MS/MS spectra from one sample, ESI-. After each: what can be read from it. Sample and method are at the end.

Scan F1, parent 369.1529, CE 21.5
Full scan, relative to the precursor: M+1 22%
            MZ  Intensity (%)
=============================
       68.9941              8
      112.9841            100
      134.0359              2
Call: Ion formula probably C16H26NaO8-. Another ion of the same compound would help confirm this. It comes off at 73 s.

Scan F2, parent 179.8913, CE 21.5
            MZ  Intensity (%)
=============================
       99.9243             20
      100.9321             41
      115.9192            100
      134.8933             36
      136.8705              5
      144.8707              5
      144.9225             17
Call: Likely inorganic or metal-containing ion. Confidence 0.80. The spectrum may be mixed. It comes off at 73 s.

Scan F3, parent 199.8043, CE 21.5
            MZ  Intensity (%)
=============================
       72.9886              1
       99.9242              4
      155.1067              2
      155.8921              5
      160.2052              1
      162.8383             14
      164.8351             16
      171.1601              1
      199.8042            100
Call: Likely inorganic or metal-containing ion. This scan alone may not settle the call. Confidence 0.78. It comes off at 73 s.

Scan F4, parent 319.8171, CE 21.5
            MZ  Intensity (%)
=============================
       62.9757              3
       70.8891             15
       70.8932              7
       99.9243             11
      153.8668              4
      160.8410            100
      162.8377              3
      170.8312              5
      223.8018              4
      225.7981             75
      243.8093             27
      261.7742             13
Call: Likely inorganic or metal-containing ion. Confidence 0.80. It comes off at 74 s.

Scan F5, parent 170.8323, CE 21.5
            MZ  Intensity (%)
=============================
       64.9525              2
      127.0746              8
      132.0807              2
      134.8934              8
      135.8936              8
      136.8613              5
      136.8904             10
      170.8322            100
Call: Likely inorganic or metal-containing ion. Confidence 0.80. It comes off at 74 s.

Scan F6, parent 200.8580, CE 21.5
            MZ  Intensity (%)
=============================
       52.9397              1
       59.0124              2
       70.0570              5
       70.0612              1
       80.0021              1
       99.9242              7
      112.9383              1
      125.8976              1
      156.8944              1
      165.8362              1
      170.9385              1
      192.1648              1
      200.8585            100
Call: Likely inorganic or metal-containing ion. This scan alone may not settle the call. Confidence 0.78. It comes off at 74 s.

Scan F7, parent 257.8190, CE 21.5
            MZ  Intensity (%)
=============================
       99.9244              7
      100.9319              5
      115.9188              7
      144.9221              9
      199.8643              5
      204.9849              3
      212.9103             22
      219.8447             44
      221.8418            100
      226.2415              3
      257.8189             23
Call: Likely inorganic or metal-containing ion. Confidence 0.80. It comes off at 74 s.

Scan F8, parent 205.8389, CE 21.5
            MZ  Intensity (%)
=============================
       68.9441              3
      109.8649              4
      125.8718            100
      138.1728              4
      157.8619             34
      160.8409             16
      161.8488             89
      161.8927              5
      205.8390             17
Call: Likely inorganic or metal-containing ion. Confidence 0.80. It comes off at 74 s.

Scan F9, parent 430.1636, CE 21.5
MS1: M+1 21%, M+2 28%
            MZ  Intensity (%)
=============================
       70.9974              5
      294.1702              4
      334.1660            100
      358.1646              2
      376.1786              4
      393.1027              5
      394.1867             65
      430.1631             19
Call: Ion formula probably C20H29ClNO7-. Another ion of the same compound would help confirm this. Confidence 0.76. It comes off at 75 s.
Peak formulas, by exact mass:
430.1631: precursor
394.1867: C20H28NO7- loss of HCl
334.1660: C18H24NO5- loss of C2H5ClO2
294.1702: C16H24NO4- loss of C4H5ClO3

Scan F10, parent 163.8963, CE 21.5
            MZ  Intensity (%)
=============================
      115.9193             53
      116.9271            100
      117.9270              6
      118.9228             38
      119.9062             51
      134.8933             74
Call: Likely inorganic or metal-containing ion. Confidence 0.80. The spectrum may be mixed. It comes off at 75 s.

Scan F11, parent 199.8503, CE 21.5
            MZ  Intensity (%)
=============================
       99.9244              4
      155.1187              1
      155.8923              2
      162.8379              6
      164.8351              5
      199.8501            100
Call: Likely inorganic or metal-containing ion. This scan alone may not settle the call. Confidence 0.78. The spectrum may be mixed. It comes off at 75 s.

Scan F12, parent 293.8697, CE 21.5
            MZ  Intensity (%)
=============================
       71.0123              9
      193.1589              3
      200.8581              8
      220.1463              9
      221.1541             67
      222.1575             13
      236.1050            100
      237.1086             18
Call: Likely inorganic or metal-containing ion. This scan alone may not settle the call. Confidence 0.78. The spectrum may be mixed. It comes off at 75 s.

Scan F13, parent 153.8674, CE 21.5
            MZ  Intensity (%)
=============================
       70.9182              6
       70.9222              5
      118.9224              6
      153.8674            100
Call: Likely inorganic or metal-containing ion. This scan alone may not settle the call. Confidence 0.78. It comes off at 75 s.

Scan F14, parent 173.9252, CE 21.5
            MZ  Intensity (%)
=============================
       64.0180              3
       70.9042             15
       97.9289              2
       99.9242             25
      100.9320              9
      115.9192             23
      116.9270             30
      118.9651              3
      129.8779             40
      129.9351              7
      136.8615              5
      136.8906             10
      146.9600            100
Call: Likely inorganic or metal-containing ion. Confidence 0.80. It comes off at 76 s.

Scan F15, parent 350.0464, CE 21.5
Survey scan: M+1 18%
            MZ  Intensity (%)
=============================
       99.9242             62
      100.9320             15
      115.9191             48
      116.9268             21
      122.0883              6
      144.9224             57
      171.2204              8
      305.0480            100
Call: Likely inorganic or metal-containing ion. Confidence 0.80. It comes off at 77 s.

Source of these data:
Organism or sample type: Solanum lycopersicum
Mass spectrometer: Thermo Q Exactive Plus Orbitrap
Study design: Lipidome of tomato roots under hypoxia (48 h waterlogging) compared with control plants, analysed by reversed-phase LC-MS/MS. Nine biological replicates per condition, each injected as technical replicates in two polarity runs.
Run details: strain: Moneymaker; extract: isopropanol/chloroform/methanol lipid extraction; material: roots; method: C30 reversed phase, negative mode; treatment: hypoxia (48 h waterlogging)
Dataset: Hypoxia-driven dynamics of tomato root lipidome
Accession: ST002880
